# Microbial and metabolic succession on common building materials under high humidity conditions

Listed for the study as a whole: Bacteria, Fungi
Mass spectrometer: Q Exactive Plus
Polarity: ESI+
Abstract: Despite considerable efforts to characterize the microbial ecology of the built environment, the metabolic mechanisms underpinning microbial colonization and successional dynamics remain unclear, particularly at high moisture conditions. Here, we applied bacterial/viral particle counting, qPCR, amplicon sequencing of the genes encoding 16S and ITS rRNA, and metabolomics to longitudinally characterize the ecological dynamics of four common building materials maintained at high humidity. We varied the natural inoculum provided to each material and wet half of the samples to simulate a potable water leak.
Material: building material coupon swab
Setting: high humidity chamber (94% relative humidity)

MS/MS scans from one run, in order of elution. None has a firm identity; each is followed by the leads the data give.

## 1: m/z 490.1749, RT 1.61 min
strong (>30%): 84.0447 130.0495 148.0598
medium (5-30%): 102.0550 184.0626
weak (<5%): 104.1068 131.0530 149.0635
Probably not a sample metabolite as such: magnesium adduct ion, MgC17H30N4O11+.

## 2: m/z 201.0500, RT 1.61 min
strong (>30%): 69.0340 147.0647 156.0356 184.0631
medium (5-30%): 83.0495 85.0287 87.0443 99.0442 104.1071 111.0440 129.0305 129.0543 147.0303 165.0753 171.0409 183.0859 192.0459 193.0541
Ion formula probably C10H10NaO3+. Another ion of the same compound would help confirm this. Some main peaks are unassigned, so the spectrum may be mixed.

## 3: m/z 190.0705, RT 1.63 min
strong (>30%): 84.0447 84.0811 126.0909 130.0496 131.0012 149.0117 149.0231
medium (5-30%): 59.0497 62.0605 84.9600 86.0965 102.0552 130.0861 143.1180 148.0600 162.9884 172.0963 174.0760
Ion C7H12NO5+, likely [M+H]+ of C7H11NO5; structure open. A better scan would help confirm this.
Assigned peaks: 59.0497: C3H7O+; 62.0605: C2H8NO+; 84.0447: C4H6NO+; 84.0811: C5H10N+; 102.0552: C4H8NO2+ (loss of C3H4O3); 130.0496: C5H8NO3+ (loss of C2H4O2); 148.0600: C5H10NO4+ (loss of C2H2O)

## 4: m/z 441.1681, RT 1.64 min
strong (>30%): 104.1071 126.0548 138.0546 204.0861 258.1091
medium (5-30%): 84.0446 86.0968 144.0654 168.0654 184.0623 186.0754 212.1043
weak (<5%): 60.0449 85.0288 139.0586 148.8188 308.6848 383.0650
Low-mass fragments fit 144.0654 C6H10NO3+, 104.1071 C5H14NO+, 86.0968 C5H12N+, 84.0446 C4H6NO+. Commonly read as 104.1071 (choline), 84.0446 (glutamate or glutamine fragment), though other structures fit.

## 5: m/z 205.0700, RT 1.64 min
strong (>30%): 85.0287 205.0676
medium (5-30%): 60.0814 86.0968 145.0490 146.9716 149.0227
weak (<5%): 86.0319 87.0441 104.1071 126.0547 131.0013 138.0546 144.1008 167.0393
Precursor loses C2H4O2 to 145.0490. Low-mass fragments fit 85.0287 C4H5O2+. Commonly read as 85.0287 (the acylcarnitine marker), though other structures fit.

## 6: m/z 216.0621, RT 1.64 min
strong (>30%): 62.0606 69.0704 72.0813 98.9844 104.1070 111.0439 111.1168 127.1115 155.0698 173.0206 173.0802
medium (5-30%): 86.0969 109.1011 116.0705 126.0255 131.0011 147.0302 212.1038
[M+H]+ of C5H14NO6P; best candidate, uncertain: glycerol-3-phosphoethanolamine, NCCOP(=O)(O)OCC(O)CO.
Structure candidates for C5H14NO6P [M+H]+, most likely first: 67% glycerol-3-phosphoethanolamine, NCCOP(=O)(O)OCC(O)CO; 33% something else
Assigned peaks: 62.0606: C2H8NO+; 69.0704: C5H9+; 72.0813: C4H10N+; 86.0969: C5H12N+; 98.9844: H4O4P+; 104.1070: C5H14NO+; 116.0705: C5H10NO2+ (loss of H5O4P); 173.0206: C3H10O6P+ (loss of C2H5N)

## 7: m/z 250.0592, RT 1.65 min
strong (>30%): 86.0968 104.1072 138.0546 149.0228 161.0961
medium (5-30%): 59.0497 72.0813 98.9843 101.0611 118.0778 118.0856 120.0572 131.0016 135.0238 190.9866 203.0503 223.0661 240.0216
Ion formula probably C7H18KNO4P+. Another ion of the same compound would help confirm this.
Assigned peaks: 59.0497: C3H7O+; 72.0813: C4H10N+; 86.0968: C5H12N+; 104.1072: C5H14NO+; 190.9866: C4H9KO4P+ (loss of C3H9N)

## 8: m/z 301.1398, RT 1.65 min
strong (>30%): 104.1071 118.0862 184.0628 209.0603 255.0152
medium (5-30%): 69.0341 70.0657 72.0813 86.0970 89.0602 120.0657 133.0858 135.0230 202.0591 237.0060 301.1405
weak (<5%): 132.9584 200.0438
Low-mass fragments fit 120.0657 C4H10NO3+, 118.0862 C5H12NO2+, 104.1071 C5H14NO+, 89.0602 C4H9O2+, 86.0970 C5H12N+, 72.0813 C4H10N+, 70.0657 C4H8N+, 69.0341 C4H5O+. Commonly read as 104.1071 (choline), 89.0602 (polyethylene glycol unit), though other structures fit.
